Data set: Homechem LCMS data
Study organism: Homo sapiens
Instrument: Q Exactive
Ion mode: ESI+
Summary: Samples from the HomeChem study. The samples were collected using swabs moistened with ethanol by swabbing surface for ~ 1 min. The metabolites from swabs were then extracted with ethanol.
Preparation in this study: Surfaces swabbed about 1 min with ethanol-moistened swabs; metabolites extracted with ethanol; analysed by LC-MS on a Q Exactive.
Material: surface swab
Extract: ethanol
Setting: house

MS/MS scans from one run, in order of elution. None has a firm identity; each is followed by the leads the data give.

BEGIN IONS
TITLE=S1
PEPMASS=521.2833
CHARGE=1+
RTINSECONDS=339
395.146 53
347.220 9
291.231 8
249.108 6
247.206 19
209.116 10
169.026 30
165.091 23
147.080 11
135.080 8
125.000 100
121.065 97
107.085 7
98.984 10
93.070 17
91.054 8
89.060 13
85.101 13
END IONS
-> Small ions: 121.065 C8H9O+, 107.085 C8H11+, 93.070 C7H9+, 91.054 C7H7+, 89.060 C4H9O2+, 85.101 C6H13+. Candidate ion formulas, none certain: C25H42N2NaO8+ 0.21.

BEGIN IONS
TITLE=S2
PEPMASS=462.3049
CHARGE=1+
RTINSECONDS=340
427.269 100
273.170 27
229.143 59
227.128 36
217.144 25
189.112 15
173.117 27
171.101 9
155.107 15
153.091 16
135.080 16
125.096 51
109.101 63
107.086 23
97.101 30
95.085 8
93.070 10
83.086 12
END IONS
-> Ion C23H44NO8+, likely [M+NH4]+ of C23H40O8; structure open. Confidence 0.80.
Peak assignments: m/z 83.086 C6H11+; m/z 93.070 C7H9+; m/z 95.085 C7H11+; m/z 97.101 C7H13+; m/z 107.086 C8H11+; m/z 109.101 C8H13+; m/z 153.091 C9H13O2+; m/z 155.107 C9H15O2+; m/z 171.101 C9H15O3+; m/z 173.117 C9H17O3+; m/z 189.112 C9H17O4+; m/z 217.144 C11H21O4+; m/z 227.128 C12H19O4+; m/z 229.143 C12H21O4+; m/z 273.170 C14H25O5+; m/z 427.269 C23H39O7+ loss of H2O + NH3

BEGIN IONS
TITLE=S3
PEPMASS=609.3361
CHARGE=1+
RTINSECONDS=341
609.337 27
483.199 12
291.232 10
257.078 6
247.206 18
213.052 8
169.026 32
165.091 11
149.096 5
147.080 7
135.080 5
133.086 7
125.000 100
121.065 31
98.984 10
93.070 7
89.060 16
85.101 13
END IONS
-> Small ions: 133.086 C6H13O3+, 121.065 C8H9O+, 93.070 C7H9+, 89.060 C4H9O2+, 85.101 C6H13+.

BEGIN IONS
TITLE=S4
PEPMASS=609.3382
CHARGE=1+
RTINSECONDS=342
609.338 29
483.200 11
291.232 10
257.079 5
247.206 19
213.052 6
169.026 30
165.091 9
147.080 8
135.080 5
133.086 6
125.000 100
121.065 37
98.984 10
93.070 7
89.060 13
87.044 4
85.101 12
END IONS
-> Small ions: 133.086 C6H13O3+, 121.065 C8H9O+, 93.070 C7H9+, 89.060 C4H9O2+, 85.101 C6H13+. Candidate ion formulas, none certain: C34H50NaO8+ 0.14.

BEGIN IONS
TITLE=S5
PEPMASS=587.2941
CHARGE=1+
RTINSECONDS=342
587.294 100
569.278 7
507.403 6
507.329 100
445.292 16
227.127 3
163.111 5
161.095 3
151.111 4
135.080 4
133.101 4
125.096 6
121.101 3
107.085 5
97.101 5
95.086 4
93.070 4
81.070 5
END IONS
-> Mass differences fit HPO3 to 507.329. Small ions: 107.085 C8H11+.

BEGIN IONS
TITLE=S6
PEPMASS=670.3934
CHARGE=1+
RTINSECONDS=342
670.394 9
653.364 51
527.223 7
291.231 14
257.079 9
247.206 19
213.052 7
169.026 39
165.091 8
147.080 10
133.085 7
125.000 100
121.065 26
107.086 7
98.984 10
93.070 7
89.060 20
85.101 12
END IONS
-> Best ion formula, uncertain: C31H61NO12P+. This ion alone may not settle the call. Confidence 0.75.
Peak assignments: m/z 85.101 C6H13+; m/z 89.060 C4H9O2+; m/z 93.070 C7H9+; m/z 98.984 H4O4P+; m/z 107.086 C8H11+; m/z 121.065 C8H9O+; m/z 125.000 C2H6O4P+; m/z 133.085 C6H13O3+; m/z 147.080 C10H11O+; m/z 165.091 C10H13O2+; m/z 169.026 C4H10O5P+; m/z 213.052 C6H14O6P+; m/z 247.206 C17H27O+; m/z 257.079 C8H18O7P+; m/z 291.231 C19H31O2+; m/z 527.223 C22H40O12P+; m/z 653.364 C31H58O12P+ loss of NH3; m/z 670.394 C31H61NO12P+ (precursor)

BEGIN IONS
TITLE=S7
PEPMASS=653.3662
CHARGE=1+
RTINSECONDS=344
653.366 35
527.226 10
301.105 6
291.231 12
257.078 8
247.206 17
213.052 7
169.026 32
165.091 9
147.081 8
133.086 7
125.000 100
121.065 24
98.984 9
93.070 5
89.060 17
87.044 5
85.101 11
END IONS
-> [M+H]+ of C31H57O12P; a weak lead is CCCCCCCCCc1ccc(OCCOCCOCCOCCOCCOCCOCCOCCOP(=O)(O)O)cc1 or something close to it. Confidence 0.51.
Peak assignments: m/z 85.101 C6H13+; m/z 87.044 C4H7O2+; m/z 89.060 C4H9O2+; m/z 93.070 C7H9+; m/z 98.984 H4O4P+; m/z 121.065 C8H9O+; m/z 125.000 C2H6O4P+; m/z 133.086 C6H13O3+; m/z 147.081 C10H11O+; m/z 165.091 C10H13O2+; m/z 169.026 C4H10O5P+; m/z 213.052 C6H14O6P+; m/z 247.206 C17H27O+; m/z 257.078 C8H18O7P+; m/z 291.231 C19H31O2+; m/z 301.105 C10H22O8P+; m/z 527.226 C22H40O12P+; m/z 653.366 C31H58O12P+ (precursor)
Chance of each structure for C31H57O12P [M+H]+: CCCCCCCCCc1ccc(OCCOCCOCCOCCOCCOCCOCCOCCOP(=O)(O)O)cc1 (0.34); CCCCCCCCCc1ccccc1OCCOCCOCCOCCOCCOCCOCCOCCOP(=O)(O)O (0.10); not listed (0.56)

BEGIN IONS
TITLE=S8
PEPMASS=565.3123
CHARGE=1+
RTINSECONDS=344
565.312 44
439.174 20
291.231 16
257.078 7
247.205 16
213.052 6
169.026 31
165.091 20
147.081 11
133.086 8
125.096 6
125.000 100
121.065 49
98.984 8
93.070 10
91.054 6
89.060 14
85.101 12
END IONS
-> Best ion formula, uncertain: C27H50O10P+. Confidence 0.54.
Peak assignments: m/z 85.101 C6H13+; m/z 89.060 C4H9O2+; m/z 91.054 C7H7+; m/z 93.070 C7H9+; m/z 98.984 H4O4P+; m/z 121.065 C8H9O+; m/z 125.000 C2H6O4P+; m/z 133.086 C6H13O3+; m/z 147.081 C10H11O+; m/z 165.091 C10H13O2+; m/z 169.026 C4H10O5P+; m/z 213.052 C6H14O6P+; m/z 247.205 C17H27O+; m/z 257.078 C8H18O7P+; m/z 291.231 C19H31O2+; m/z 439.174 C18H32O10P+; m/z 565.312 C27H50O10P+ (precursor)
Chance of each structure for C27H49O10P [M+H]+: CCCCCCCCCc1ccccc1OCCOCCOCCOCCOCCOCCOP(=O)(O)O (0.10); CCCCCCCCCc1ccc(OCCOCCOCCOCCOCCOCCOP(=O)(O)O)cc1 (0.05); not listed (0.85)
